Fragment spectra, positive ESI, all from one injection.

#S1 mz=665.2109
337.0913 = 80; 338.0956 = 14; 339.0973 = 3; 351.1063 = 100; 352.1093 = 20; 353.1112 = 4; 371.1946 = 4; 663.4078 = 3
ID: Candidate ion formulas, none certain: C31H37O16+ 0.46. Retention 6.4 min.

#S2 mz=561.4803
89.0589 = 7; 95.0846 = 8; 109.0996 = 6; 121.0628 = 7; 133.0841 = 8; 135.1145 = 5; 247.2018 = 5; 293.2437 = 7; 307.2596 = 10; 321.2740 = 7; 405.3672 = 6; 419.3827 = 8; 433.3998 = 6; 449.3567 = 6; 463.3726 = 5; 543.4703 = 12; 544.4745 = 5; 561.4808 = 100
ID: Precursor loses H2O to 543.4703. Fragments with one fitting formula: 89.0589 C4H9O2+. Retention 6.9 min.

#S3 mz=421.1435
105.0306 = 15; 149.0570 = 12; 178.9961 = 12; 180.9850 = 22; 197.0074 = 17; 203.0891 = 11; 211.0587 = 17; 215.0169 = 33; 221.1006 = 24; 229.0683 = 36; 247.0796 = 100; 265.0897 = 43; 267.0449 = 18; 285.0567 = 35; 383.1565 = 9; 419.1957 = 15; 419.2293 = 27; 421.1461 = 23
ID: Candidate ion formulas, none certain: C14H26N2NaO11+ 0.10. Retention 4.2 min.

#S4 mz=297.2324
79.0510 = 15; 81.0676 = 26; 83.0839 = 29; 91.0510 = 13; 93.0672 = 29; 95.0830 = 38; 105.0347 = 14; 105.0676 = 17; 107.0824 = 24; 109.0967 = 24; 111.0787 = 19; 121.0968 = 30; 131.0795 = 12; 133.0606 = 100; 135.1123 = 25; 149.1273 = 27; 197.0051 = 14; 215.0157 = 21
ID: Fragments with one fitting formula: 149.1273 C6H17N2O2+, 83.0839 C6H11+. Retention 5.5 min.

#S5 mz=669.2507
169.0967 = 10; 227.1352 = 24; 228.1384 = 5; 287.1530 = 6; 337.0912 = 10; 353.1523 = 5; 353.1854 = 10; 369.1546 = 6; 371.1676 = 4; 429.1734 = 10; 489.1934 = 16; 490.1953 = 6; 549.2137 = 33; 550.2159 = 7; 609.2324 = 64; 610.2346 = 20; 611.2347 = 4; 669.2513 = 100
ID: Precursor loses C2H4O2 to 609.2324. Retention 5.3 min.

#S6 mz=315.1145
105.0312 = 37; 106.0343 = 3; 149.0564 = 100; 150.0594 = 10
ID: Tentative composition C18H16N2NaO2+. This ion alone may not settle the call. Retention 4.3 min.

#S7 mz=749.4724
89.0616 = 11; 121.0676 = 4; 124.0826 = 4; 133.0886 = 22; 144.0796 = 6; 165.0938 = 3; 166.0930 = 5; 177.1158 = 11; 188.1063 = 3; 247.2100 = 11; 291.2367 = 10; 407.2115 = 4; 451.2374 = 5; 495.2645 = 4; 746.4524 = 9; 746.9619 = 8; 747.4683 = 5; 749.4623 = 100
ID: Fragments with one fitting formula: 89.0616 C4H9O2+. Retention 6.9 min.

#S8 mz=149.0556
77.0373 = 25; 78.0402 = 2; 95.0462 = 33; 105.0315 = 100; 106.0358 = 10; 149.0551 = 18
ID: Candidate ion formulas, none certain: C4H9N2O4+ 0.37. Retention 4.6 min.

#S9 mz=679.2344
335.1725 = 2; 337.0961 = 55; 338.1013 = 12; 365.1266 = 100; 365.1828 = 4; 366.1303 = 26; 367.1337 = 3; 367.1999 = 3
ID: Tentative composition C34H40NaO13+. This ion alone may not settle the call. Retention 4.1 min.

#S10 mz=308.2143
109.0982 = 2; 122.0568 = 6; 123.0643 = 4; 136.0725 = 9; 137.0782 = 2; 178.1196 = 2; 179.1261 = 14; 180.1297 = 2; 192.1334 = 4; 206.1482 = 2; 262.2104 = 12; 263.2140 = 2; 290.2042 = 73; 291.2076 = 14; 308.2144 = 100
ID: Precursor loses H2O to 290.2042, CH2O2 to 262.2104. Retention 4.2 min.

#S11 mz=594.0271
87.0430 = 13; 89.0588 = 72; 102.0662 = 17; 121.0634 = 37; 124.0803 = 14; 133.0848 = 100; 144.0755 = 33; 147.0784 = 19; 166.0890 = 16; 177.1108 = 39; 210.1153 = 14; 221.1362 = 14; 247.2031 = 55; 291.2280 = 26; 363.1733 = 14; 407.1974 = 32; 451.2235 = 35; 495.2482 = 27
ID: Fragments with one fitting formula: 89.0588 C4H9O2+, 87.0430 C4H7O2+. Retention 6.9 min.

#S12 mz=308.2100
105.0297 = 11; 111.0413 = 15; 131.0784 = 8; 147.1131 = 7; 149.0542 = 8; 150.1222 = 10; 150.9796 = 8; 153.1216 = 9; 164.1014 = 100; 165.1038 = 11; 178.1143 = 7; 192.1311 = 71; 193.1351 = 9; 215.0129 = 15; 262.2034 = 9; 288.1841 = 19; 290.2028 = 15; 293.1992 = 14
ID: Fragments with one fitting formula: 150.1222 C5H16N3O2+. Retention 6.3 min.

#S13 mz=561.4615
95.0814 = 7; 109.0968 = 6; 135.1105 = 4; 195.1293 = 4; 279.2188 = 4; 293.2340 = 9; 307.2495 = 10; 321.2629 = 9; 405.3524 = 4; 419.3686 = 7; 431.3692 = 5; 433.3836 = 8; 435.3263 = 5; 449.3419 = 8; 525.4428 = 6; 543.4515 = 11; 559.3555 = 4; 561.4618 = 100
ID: Precursor loses H2O to 543.4515, 2 H2O to 525.4428. Candidate ion formulas, none certain: C32H66O5P+ 0.24. Retention 6.8 min.

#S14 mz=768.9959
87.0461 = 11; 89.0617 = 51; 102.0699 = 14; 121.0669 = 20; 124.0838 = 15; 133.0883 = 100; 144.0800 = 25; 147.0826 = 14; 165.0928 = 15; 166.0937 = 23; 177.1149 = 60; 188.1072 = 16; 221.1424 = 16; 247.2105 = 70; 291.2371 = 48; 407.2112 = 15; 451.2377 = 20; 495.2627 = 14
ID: Fragments with one fitting formula: 89.0617 C4H9O2+. Retention 6.9 min.

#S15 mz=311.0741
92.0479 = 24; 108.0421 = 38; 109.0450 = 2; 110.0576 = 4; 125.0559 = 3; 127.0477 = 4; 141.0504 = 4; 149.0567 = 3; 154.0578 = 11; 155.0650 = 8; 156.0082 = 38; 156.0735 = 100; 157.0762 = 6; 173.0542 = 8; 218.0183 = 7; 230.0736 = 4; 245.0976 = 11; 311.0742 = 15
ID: Fragments with one fitting formula: 173.0542 C6H9N2O4+. Candidate ion formulas, none certain: C10H11N6O6+ 0.23. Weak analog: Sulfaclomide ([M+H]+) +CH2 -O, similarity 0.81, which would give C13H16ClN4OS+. Retention 3.9 min.

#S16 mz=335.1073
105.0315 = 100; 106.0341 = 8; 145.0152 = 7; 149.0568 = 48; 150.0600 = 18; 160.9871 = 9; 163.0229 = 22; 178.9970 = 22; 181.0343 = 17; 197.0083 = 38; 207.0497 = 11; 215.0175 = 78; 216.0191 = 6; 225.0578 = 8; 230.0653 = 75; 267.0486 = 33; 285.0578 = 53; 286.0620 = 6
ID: Likely metal adduct ion. Retention 3.7 min.

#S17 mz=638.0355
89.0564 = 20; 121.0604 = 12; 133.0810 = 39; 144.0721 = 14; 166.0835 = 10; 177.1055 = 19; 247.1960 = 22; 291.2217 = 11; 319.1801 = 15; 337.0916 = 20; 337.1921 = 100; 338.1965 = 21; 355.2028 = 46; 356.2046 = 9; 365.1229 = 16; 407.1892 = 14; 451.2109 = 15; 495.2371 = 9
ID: No confident match or formula. Retention 6.9 min.

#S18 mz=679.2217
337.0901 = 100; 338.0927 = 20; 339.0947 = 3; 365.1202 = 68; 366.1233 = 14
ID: Candidate ion formulas, none certain: C32H39O16+ 0.30; C27H39N2O18+ 0.12; C39H35O11+ 0.10. Retention 6.6 min.

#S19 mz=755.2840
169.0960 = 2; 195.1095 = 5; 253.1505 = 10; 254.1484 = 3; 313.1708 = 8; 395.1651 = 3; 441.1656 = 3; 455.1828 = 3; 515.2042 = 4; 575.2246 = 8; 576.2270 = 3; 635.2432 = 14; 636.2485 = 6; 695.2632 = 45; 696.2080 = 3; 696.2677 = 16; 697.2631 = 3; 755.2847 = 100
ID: Precursor loses C2H4O2 to 695.2632, C6H12O6 to 575.2246. Retention 5.5 min.

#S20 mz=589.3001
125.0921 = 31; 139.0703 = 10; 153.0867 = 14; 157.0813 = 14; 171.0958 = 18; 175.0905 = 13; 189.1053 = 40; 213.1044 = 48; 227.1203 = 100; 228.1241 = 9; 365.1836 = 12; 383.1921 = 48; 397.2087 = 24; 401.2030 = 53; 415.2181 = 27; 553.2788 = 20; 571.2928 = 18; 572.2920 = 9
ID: Precursor loses H2O to 571.2928, 2 H2O to 553.2788. Retention 5.6 min.

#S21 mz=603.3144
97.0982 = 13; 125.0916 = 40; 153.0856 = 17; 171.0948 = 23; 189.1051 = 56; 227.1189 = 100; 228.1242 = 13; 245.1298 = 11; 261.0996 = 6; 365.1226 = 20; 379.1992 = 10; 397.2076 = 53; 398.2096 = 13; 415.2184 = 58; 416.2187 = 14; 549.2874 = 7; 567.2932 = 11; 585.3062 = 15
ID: Precursor loses H2O to 585.3062, 2 H2O to 567.2932. Retention 5.8 min.

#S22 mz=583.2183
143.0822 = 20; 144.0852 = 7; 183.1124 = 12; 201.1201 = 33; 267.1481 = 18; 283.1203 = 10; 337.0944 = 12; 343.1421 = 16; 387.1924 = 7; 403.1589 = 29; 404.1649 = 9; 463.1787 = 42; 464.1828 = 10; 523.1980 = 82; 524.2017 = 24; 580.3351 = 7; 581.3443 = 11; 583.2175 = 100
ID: Precursor loses C2H4O2 to 523.1980, C6H12O6 to 403.1589. Retention 5.1 min.

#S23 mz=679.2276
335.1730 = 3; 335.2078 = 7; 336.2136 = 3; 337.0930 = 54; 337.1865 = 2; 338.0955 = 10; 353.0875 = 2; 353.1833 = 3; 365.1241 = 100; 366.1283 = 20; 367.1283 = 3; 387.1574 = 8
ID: Candidate ion formulas, none certain: C32H39O16+ 0.33. Retention 5.3 min.

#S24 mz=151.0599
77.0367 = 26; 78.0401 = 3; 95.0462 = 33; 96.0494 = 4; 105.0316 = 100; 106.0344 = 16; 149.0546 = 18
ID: C6H7N4O+; most likely C6H6N4O as [M+H]+. No structure assigned. This scan alone may not settle the call. Retention 6.0 min.

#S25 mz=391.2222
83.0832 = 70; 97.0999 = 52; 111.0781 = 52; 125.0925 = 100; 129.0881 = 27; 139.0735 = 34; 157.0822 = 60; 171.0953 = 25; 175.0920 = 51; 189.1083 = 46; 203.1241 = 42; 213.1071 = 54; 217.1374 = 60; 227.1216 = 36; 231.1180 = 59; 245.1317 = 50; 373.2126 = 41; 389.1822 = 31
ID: Precursor loses H2O to 373.2126. Tentative composition C19H32N2NaO5+. This ion alone may not settle the call. Retention 4.4 min.

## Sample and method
Species: Homo sapiens
Instrument: maXis
Preparation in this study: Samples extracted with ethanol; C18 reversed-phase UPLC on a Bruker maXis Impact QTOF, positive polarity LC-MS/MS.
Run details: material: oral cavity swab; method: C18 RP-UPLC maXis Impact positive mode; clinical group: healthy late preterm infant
